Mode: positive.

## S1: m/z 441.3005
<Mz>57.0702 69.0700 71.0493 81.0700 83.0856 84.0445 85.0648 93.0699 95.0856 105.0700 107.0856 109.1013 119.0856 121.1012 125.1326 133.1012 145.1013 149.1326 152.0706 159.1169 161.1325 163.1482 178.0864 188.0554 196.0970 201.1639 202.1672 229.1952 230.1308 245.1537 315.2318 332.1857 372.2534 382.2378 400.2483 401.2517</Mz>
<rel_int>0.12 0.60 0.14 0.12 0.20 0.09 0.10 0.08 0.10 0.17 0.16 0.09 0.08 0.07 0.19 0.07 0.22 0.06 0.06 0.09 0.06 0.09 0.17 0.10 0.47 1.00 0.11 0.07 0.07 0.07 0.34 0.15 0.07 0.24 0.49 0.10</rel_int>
<ann>"C4H9+" "C5H9+" "C4H7O+" "C6H9+" "C6H11+" "" "C5H9O+" "C7H9+" "C7H11+" "C8H9+" "C8H11+" "C8H13+" "C9H11+" "C9H13+" "C9H17+" "C10H13+" "C11H13+" "C11H17+" "" "C12H15+" "C12H17+" "C12H19+" "" "" "" "C15H21+" "" "C17H25+" "" "C16H21O2+" "C21H31O2+" "" "" "" "" ""</ann>
Annotation: Likely formula C28H40O4 ([M+H]+, ion C28H41O4+). Eluted at 491 s.

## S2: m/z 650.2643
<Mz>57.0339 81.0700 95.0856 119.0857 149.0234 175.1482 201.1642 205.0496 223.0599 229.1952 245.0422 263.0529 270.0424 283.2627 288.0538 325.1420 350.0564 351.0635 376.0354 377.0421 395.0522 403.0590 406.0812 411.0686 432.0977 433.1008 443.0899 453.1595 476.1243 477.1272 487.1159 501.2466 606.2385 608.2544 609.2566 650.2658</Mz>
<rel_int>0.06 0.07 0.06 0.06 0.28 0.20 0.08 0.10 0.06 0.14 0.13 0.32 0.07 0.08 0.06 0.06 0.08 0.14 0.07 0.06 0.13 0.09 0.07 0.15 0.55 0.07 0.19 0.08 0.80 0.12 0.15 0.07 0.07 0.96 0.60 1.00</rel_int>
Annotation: Best ion formula, uncertain: C34H42NaO11+. What was isolated is the M+1 isotope of that ion. Eluted at 491 s.

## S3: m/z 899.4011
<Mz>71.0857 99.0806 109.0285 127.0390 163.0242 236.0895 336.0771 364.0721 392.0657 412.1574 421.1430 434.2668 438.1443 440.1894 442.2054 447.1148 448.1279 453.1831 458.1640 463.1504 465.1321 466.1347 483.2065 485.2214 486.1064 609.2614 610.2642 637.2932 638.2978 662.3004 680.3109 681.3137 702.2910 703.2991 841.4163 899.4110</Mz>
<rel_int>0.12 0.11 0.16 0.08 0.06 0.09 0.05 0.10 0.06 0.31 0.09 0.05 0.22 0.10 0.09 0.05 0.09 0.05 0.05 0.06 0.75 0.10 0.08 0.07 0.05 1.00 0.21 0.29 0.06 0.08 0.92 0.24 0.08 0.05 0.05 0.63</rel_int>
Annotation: Fragments with one fitting formula: 127.0390 C6H7O3+, 109.0285 C6H5O2+, 99.0806 C6H11O+, 71.0857 C5H11+. Formula: undetermined. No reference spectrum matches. Eluted at 492 s.

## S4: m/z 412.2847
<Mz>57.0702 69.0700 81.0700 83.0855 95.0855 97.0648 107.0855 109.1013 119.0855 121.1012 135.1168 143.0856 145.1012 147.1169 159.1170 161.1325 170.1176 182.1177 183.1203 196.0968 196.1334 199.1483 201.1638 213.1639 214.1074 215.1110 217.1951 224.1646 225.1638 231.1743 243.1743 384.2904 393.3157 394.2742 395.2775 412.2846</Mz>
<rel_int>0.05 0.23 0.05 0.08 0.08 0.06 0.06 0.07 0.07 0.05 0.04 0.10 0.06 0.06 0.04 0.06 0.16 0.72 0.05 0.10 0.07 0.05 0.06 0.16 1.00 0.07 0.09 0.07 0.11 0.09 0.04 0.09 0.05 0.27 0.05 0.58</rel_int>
<ann>"C4H9+" "C5H9+" "C6H9+" "C6H11+" "C7H11+" "C6H9O+" "C8H11+" "C8H13+" "C9H11+" "C9H13+" "C10H15+" "C11H11+" "C11H13+" "C11H15+" "C12H15+" "C12H17+" "C9H16NO2+" "C10H16NO2+" "" "C10H14NO3+" "C11H18NO2+" "C15H19+" "C15H21+" "C16H21+" "" "" "C16H25+" "C13H22NO2+" "C17H21+" "C16H23O+" "C17H23O+" "C25H38NO2+ (loss of CO)" "" "C26H36NO2+ (loss of H2O)" "" "C26H38NO3+ (precursor)"</ann>
Annotation: Composition C26H38NO3+; not identified further. Likely class: Prenol lipids. Eluted at 484 s.

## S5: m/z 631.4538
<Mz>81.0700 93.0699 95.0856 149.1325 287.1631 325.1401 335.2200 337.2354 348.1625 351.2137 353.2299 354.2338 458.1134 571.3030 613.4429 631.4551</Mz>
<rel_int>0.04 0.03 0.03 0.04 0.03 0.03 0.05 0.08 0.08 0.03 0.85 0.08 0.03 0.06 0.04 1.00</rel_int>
<ann>"C6H9+" "" "" "C11H17+" "" "" "C18H32NaO4+" "C18H34NaO4+" "" "" "C18H34NaO5+" "" "" "" "C36H62NaO6+ (loss of H2O)" "C36H64NaO7+ (precursor)"</ann>
Annotation: Likely formula C36H64O7 ([M+Na]+, ion C36H64NaO7+). This scan alone may not settle the call. Eluted at 484 s.

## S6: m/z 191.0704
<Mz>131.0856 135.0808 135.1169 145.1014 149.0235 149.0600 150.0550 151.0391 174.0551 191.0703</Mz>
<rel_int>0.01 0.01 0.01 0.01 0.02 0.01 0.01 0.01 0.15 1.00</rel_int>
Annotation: Likely calcium adduct ion: CaC5H15N2O3+. This scan alone may not settle the call. Eluted at 491 s.

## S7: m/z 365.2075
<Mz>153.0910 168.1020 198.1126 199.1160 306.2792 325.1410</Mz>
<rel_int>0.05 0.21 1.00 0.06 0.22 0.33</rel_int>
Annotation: Best ion formula, uncertain: C22H30NaO3+. This ion alone may not settle the call. Much of the strong signal is not assigned to this ion. Eluted at 484 s.

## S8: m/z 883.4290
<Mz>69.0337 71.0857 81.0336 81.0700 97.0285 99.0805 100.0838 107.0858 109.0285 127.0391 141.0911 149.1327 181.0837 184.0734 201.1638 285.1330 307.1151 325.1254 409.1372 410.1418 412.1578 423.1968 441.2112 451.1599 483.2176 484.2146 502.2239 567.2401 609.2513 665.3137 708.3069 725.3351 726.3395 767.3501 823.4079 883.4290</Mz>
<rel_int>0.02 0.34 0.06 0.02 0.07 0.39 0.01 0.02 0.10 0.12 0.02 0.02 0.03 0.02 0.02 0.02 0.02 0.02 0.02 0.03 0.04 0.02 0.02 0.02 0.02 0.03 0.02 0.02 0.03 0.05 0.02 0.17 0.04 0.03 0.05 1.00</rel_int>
<ann>"C4H5O+" "C5H11+" "C5H5O+" "C6H9+" "C5H5O2+" "C6H11O+" "" "C8H11+" "C6H5O2+" "C6H7O3+" "C8H13O2+" "" "C8H14NaO3+" "" "C15H21+" "C14H21O6+" "" "C14H22NaO7+" "" "" "" "C29H27O3+" "" "C22H27O10+" "C31H31O5+" "" "" "C26H40NaO12+" "C28H42NaO13+" "C32H50NaO13+" "" "C34H54NaO15+" "" "" "C40H64NaO16+ (loss of C2H4O2)" "C42H68NaO18+ (precursor)"</ann>
Annotation: Best ion formula, uncertain: C42H68NaO18+. This scan alone may not settle the call. Eluted at 485 s.

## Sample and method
Source: Alternaria
Mass spectrometer: Q Exactive
Method: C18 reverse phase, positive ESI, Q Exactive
Time: 3 weeks
Extract: ethyl acetate
Material: fungal culture extract
Project: Chemical and Genetic Fungal Diversity
Keywords: LCMS, ALTERNARIA
